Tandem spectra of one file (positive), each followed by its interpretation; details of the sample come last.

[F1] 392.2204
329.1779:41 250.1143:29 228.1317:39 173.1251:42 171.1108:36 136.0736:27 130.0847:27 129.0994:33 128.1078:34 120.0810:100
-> Tentative composition C17H34N3O5S+. The call may need more than this one scan. Estimated probability 0.56. Elutes at 199 s.
Peak assignments: 228.1317 = C10H18N3O3+ (C7H16O2S lost); 171.1108 = C8H15N2O2+; 136.0736 = C8H10NO+; 130.0847 = C6H12NO2+; 128.1078 = C7H14NO+

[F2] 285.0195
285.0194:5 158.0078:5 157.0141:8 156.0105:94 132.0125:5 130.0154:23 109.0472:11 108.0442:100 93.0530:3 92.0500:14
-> Likely Sulfachloropyridazine, Nc1ccc(S(=O)(=O)Nc2ccc(Cl)nn2)cc1 (C10H9ClN4O2S, [M+H]+). Likely class: Benzene and substituted derivatives. Estimated probability 0.76. Elutes at 201 s.
Peak assignments: 285.0194 = C10H10ClN4O2S+ precursor; 156.0105 = C6H6NO2S+ (*S(=O)(=O)c1ccc(N)cc1); 132.0125 = C4H6NO2S+ (C6H4ClN3 lost); 130.0154 = C4H5ClN3+ (*Nc1ccc(Cl)nn1); 108.0442 = C6H6NO+ (C4H4ClN3OS lost); 92.0500 = C6H6N+ (*c1ccc(N)cc1)
Possible structures for C10H9ClN4O2S [M+H]+ (probability): Sulfachloropyridazine, Nc1ccc(S(=O)(=O)Nc2ccc(Cl)nn2)cc1 76%; Sulfaclozine, Nc1ccc(S(=O)(=O)Nc2cncc(Cl)n2)cc1 4%; none of these 20%

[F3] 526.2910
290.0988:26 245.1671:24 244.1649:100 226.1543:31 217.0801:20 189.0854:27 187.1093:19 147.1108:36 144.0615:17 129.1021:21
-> By mass alone: 147.1108 C6H15N2O2+. No formula scored well. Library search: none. Elutes at 203 s.

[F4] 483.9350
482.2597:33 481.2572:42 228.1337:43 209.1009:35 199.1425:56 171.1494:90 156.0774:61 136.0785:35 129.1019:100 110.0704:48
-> No formula scored well. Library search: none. Elutes at 204 s.

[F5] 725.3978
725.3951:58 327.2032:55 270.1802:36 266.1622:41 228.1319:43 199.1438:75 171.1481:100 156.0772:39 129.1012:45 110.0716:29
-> No formula scored well. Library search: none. Elutes at 208 s.

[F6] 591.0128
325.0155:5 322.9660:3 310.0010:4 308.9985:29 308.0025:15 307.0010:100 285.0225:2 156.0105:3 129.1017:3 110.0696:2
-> The ion is C20H18Cl2N8NaO4S2+. This scan alone may not settle the call. Estimated probability 0.94. Elutes at 213 s.

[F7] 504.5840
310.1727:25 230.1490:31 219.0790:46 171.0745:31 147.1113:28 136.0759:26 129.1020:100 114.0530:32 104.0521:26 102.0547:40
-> By mass alone: 102.0547 C4H8NO2+. No formula scored well. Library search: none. Elutes at 216 s.

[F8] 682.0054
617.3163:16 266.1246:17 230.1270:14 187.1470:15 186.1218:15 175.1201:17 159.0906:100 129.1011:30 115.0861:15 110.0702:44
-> By mass alone: 115.0861 C5H11N2O+. No formula scored well. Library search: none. Elutes at 219 s.

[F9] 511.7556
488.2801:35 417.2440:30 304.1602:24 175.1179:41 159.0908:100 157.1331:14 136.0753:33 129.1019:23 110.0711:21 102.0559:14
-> By mass alone: 102.0559 C4H8NO2+. No formula scored well. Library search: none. Elutes at 220 s.

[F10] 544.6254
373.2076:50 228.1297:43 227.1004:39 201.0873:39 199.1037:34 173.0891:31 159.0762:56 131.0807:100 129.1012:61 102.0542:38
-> By mass alone: 102.0542 C4H8NO2+. No formula scored well. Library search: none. Elutes at 220 s.

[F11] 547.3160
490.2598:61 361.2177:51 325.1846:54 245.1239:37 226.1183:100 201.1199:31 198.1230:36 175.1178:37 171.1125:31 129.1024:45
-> No formula scored well. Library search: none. Elutes at 233 s.

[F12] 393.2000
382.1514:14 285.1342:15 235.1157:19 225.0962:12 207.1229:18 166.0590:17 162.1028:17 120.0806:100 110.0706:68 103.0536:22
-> No formula scored well. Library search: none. Elutes at 235 s.

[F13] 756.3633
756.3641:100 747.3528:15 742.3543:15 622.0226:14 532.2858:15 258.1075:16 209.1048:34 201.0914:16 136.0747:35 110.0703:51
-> No formula scored well. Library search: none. Elutes at 237 s.

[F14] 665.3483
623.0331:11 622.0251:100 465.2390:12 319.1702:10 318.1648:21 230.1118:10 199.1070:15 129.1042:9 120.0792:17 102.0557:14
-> The ion is C31H49N6O10+. This scan alone may not settle the call. Much of the strong signal is not assigned to this ion. Elutes at 241 s.

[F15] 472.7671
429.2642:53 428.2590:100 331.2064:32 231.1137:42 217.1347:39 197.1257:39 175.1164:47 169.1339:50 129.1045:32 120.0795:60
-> No formula scored well. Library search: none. Elutes at 242 s.

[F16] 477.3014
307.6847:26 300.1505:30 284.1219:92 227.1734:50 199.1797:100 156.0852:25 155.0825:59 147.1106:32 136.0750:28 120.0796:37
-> By mass alone: 147.1106 C6H15N2O2+. No formula scored well. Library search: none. Elutes at 262 s.

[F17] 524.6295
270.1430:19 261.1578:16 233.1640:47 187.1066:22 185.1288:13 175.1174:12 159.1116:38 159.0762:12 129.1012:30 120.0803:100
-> No formula scored well. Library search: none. Elutes at 266 s.

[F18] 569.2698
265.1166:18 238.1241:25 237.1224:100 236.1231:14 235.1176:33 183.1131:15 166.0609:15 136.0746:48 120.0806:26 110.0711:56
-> No formula scored well. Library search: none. Elutes at 273 s.

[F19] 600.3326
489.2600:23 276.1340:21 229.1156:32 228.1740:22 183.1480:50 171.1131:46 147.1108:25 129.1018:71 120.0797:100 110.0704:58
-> By mass alone: 147.1108 C6H15N2O2+. No formula scored well. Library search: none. Elutes at 273 s.

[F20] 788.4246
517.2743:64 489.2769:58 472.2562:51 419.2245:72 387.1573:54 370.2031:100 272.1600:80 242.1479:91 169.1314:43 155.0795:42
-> No formula scored well. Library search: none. Elutes at 274 s.

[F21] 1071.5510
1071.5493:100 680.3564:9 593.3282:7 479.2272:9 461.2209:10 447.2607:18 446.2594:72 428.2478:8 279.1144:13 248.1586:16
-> Tentatively CSCCC(N)C(=O)NC(Cc1ccccc1)C(=O)NC(CC(C)C)C(=O)NC(CO)C(=O)NC(Cc1ccccc1)C(=O)N1CCCC1C(=O)NC(C(=O)NC(C(=O)NC(CCCCN)C(=O)O)C(C)O)C(C)O or a related isomer (C51H78N10O13S, [M+H]+). Estimated probability 0.51. Elutes at 282 s.

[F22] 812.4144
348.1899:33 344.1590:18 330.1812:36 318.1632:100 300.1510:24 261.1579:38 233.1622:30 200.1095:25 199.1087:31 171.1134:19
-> Tentative composition C40H58N7O11+. Estimated probability 0.69. Elutes at 285 s.
Peak assignments: 199.1087 = C9H15N2O3+; 171.1134 = C8H15N2O2+
Possible structures for C40H57N7O11 [M+H]+ (probability): CC(C)CC(NC(=O)C(N)Cc1ccccc1)C(=O)NC(CO)C(=O)NC(Cc1ccccc1)C(=O)N1CCCC1C(=O)NC(C(=O)NC(C(=O)O)C(C)O)C(C)O (in silico) 13%; none of these 87%

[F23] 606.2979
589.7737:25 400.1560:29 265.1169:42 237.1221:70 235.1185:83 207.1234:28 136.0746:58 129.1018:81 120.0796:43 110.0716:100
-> Candidate ion formulas, none certain: C30H44N3O10+, score 0.11. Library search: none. Elutes at 288 s.

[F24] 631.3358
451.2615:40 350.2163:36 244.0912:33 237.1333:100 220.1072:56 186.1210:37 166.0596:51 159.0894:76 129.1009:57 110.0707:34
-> No formula scored well. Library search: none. Elutes at 297 s.

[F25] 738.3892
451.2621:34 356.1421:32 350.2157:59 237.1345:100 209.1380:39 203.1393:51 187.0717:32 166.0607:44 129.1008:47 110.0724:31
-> No formula scored well. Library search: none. Elutes at 307 s.

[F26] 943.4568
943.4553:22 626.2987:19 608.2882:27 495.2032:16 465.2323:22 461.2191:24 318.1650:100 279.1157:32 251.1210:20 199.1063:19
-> Tentative composition C45H67N8O12S+. Estimated probability 0.62. Elutes at 313 s.

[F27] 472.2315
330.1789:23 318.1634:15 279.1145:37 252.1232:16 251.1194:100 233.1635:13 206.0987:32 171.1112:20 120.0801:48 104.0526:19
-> No formula scored well. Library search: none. Elutes at 313 s.

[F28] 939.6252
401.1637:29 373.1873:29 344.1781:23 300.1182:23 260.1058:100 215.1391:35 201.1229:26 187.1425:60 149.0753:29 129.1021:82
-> No formula scored well. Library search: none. Elutes at 319 s.

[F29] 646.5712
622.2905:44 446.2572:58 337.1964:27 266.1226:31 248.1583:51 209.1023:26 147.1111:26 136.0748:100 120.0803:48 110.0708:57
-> By mass alone: 147.1111 C6H15N2O2+. No formula scored well. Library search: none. Elutes at 329 s.

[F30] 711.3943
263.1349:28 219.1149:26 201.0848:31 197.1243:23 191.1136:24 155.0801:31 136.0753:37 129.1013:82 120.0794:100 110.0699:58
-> No formula scored well. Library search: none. Elutes at 330 s.

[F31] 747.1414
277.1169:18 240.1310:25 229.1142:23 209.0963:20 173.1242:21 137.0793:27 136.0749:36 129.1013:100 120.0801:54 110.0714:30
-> Candidate ion formulas, none certain: C22H39N2O22S2+, score 0.09. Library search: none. Elutes at 357 s.

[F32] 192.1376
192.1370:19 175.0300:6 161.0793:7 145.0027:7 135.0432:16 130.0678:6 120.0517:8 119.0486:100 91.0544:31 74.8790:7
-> The ion is C12H18NO+. Likely class: Benzene and substituted derivatives. This scan alone may not settle the call. Estimated probability 0.98. Elutes at 358 s.
Peak assignments: 192.1370 = C12H18NO+ precursor; 119.0486 = C8H7O+ (C4H11N lost); 91.0544 = C7H7+ (C5H11NO lost)

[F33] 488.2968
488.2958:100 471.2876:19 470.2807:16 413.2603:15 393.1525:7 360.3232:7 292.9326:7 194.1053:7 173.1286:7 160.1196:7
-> The ion is C26H43NNaO6+. This scan alone may not settle the call. Elutes at 375 s.

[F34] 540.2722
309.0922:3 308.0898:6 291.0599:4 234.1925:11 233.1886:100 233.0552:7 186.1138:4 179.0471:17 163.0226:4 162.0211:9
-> Tentative composition C26H42N3O7S+. Likely class: Carboxylic acids and derivatives. Estimated probability 0.78. Elutes at 383 s.
Peak assignments: 233.1886 = C16H25O+; 233.0552 = C11H9N2O4+; 162.0211 = C5H8NO3S+

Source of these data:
Sample origin: Homo sapiens
Acquired on: maXis
Method: aqueous extract, maXis
Material: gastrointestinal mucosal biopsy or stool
Data set: Human dataset
Accession: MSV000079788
